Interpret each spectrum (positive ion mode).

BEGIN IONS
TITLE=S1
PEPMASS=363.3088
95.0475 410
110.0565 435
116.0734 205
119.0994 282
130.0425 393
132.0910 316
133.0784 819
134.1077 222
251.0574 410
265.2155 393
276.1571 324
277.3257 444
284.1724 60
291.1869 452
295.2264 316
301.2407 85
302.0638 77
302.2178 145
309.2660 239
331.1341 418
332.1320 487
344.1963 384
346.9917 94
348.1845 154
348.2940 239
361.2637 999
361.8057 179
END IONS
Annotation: Tentative composition C20H43O5+. Another ion of the same compound would help confirm this. Much of the strong signal is not assigned to this ion. RT 27.4 min.

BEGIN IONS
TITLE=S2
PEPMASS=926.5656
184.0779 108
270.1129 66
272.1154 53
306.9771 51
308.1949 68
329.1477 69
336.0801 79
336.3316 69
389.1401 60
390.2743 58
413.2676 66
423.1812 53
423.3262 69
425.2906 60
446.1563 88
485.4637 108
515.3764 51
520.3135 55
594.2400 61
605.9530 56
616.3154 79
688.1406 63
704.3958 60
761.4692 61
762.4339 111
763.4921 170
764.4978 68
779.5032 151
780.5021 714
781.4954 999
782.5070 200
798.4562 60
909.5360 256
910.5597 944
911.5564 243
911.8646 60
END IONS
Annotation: Losses from the precursor: NH3 to 909.5360, C6H10O4 to 780.5021. RT 27.4 min.

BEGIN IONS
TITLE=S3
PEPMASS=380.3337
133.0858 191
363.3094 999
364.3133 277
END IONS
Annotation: Likely 3,6,9,12-Tetraoxatetracosan-1-ol, CCCCCCCCCCCCOCCOCCOCCOCCO or a close isomer (C20H42O5, [M+NH4]+). Class: Organooxygen compounds. RT 27.4 min.
Assigned peaks: m/z 363.3094 C20H43O5+ loss of NH3
Candidates for C20H42O5 [M+NH4]+, with the chance of each: 3,6,9,12-Tetraoxatetracosan-1-ol, CCCCCCCCCCCCOCCOCCOCCOCCO 85%; other 15%

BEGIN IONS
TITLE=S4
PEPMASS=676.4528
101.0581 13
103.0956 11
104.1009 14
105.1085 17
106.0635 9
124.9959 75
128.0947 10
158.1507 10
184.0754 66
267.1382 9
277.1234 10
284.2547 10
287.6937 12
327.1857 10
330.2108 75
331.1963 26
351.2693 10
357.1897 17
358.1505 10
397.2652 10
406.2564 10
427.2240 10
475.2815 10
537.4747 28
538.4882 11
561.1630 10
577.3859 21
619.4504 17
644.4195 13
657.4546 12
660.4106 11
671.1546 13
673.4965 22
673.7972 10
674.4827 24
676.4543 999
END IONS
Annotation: Losses from the precursor: CH4O to 644.4195. Fragments with one fitting formula: 103.0956 C3H11N4+. RT 27.6 min.

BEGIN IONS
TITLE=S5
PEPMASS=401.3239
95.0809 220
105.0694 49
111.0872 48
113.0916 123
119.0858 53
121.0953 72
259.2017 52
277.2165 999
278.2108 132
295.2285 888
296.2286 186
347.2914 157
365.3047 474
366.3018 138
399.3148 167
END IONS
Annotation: Losses from the precursor: 3 H2O to 347.2914. Fragments with one fitting formula: 121.0953 C4H13N2O2+. RT 27.7 min.

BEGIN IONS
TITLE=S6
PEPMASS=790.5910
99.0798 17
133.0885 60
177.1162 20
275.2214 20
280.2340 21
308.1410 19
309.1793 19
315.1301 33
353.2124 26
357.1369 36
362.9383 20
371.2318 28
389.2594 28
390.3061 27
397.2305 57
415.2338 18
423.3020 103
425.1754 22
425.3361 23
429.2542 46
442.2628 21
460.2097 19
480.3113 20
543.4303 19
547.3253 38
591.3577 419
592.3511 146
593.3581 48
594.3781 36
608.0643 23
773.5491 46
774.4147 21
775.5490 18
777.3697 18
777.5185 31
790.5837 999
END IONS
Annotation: Tentative composition C39H84NO14+. This spectrum alone may not be enough to confirm it. RT 27.8 min.
Assigned peaks: m/z 99.0798 C6H11O+; m/z 275.2214 C15H31O4+; m/z 357.1369 C13H25O11+; m/z 371.2318 C27H31O+; m/z 423.3020 C32H39+; m/z 425.3361 C29H45O2+; m/z 547.3253 C24H51O13+; m/z 591.3577 C26H55O14+ loss of C13H29N; m/z 592.3511 C25H54NO14+ loss of C14H30; m/z 790.5837 C39H84NO14+ precursor

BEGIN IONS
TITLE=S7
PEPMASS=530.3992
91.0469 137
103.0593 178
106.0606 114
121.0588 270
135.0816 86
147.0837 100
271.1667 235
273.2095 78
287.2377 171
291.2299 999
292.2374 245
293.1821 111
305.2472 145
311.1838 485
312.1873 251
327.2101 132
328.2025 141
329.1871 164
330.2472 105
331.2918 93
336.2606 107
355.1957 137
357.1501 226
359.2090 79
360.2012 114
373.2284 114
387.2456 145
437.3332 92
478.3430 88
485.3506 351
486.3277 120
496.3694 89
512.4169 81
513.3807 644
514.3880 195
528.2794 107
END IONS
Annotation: Tentative composition C29H56NO7+. A better scan would help confirm this. RT 27.9 min.

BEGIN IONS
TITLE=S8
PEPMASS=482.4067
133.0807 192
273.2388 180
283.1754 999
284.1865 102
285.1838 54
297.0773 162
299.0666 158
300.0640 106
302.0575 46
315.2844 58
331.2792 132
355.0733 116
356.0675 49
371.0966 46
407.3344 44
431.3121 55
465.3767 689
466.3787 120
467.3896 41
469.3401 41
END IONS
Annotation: Tentative composition C25H56NO7+. This spectrum alone may not be enough to confirm it. RT 27.9 min.
Assigned peaks: m/z 283.1754 C12H27O7+ loss of C13H29N; m/z 407.3344 C22H47O6+ loss of C3H9NO; m/z 465.3767 C25H53O7+ loss of NH3
Candidates for C25H52O7 [M+NH4]+, with the chance of each: CCCCCCCCCCCCCOCCOCCOCCOCCOCCOCCO 11%; CCCCCCCCCCCC(C)OCCOCCOCCOCCOCCOCCO (in silico) 4%; other 85%

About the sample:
Organism: Bacillus tequilensis
Instrument: micrOTOF-Q II
Preparation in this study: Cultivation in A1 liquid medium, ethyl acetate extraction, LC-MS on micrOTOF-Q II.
This injection: strain: BRB-191; material: bacterial culture extract; extract: ethyl acetate; method: micrOTOF-Q II; medium: A1 liquid medium
Dataset: Marine Bacteria from Sao / Brazil
